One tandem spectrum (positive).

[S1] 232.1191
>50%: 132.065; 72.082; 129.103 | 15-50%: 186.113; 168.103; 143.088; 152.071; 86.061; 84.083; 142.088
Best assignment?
Mass differences fit CH2O2 to 186.113, CH2O2 + H2O to 168.103, C6H10O4 to 86.061. Fragments with one fitting formula: 168.103 C9H14NO2+, 132.065 C5H10NO3+, 129.103 C6H13N2O+, 86.061 C4H8NO+. tR 0.4 min.

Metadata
Source: Acinonyx jubatus
MS platform: maXis
Extract: 50% methanol
Method: C18 UHPLC, maXis Q-TOF, positive mode
Material: feces
Treatment: beef-only diet
Study: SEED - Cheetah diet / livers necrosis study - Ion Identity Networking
Tags: cheetah, liver, diet, food, fecal
Repository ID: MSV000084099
